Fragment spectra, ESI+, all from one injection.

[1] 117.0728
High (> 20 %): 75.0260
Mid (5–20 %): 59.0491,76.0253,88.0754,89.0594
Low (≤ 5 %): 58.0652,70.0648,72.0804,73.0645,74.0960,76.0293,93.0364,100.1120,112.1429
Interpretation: Ion C6H13S+, likely [M+H]+ of C6H12S; structure open. A better scan would help confirm this. Estimated probability 0.83. tR 691 s.
Fragment ions: 75.0260 C3H7S+ loss of C3H6

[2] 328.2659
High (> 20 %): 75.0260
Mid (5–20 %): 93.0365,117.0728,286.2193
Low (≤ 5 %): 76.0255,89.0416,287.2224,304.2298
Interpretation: Mass differences fit C3H6 to 286.2193. Candidate ion formulas, none certain: C19H38NOS+ (70% of fragment height). tR 689 s.

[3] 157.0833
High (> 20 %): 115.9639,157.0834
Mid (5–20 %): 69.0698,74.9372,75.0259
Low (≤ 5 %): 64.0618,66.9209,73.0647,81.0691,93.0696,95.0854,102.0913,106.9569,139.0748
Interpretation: Low-mass fragments fit 73.0647 C4H9O+. tR 691 s.

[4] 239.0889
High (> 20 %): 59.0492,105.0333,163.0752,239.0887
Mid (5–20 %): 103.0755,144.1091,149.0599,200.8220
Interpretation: [M+Na]+ of C10H16O5; best candidate, uncertain: Lactone G (AA-DEG), O=C1CCCCC(=O)OCCOCCO1. Another ion of the same compound would help confirm this. Estimated probability 0.58. tR 691 s.
Fragment ions: 59.0492 C3H7O+ | 103.0755 C5H11O2+ | 105.0333 C7H5O+ | 149.0599 C9H9O2+ loss of CH7NaO3 | 163.0752 C10H11O2+ loss of H5NaO3 | 239.0887 precursor

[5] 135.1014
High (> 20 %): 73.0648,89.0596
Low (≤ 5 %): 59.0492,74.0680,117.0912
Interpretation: Likely 2-(2-Ethoxyethoxy)ethanol, CCOCCOCCO (C6H14O3, [M+H]+). Class: Organooxygen compounds. Estimated probability 0.80. tR 691 s.
Fragment ions: 73.0648 C4H9O+ loss of C2H6O2 | 89.0596 C4H9O2+ loss of C2H6O
Chance of each structure for C6H14O3 [M+H]+: 2-(2-Ethoxyethoxy)ethanol, CCOCCOCCO: 0.80 | something else: 0.20

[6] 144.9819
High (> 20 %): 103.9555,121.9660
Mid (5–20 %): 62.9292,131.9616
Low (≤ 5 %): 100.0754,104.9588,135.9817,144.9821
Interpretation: Reads as inorganic or metal-containing ion. Estimated probability 0.80. tR 690 s.

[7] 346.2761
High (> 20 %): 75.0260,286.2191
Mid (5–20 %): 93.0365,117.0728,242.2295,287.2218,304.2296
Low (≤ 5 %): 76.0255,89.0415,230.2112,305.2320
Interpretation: Mass differences fit C3H6 to 304.2296. Candidate ion formulas, none certain: C19H40NO2S+ (78% of fragment height). If right, neutral C19H39NO2S, [M+H]+. If C19H40NO2S+: assigned ions: 304.2296 C16H34NO2S+, 286.2191 C16H32NOS+, 230.2112 C13H28NO2+, 117.0728 C6H13S+, 93.0365 C3H9OS+, 75.0260 C3H7S+. tR 690 s.

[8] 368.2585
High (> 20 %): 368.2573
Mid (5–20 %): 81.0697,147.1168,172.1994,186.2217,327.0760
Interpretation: Ion C24H34NO2+, likely [M+H]+ of C24H33NO2; structure open. Estimated probability 0.78. tR 692 s.
Fragment ions: 81.0697 C6H9+ | 147.1168 C11H15+ | 186.2217 C12H28N+ | 368.2573 precursor
Chance of each structure for C24H33NO2 [M+H]+: CC(C)Cc1ccc(CCC(=O)c2ccc(C3CCC(CO)C3)n2C)cc1: 0.11 | something else: 0.89

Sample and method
The study covers: Aspergillaceae sp., Meruliaceae sp.
Instrument: Q Exactive Plus
Preparation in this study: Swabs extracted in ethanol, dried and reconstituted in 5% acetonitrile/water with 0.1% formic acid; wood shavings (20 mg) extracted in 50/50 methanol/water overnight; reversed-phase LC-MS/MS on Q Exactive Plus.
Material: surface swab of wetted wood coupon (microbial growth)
Extract: ethanol swab extract
Method: reverse phase LC-MS/MS, Q Exactive Plus
Title: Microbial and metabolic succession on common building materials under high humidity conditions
Keywords: metabolomics, built environment, wood
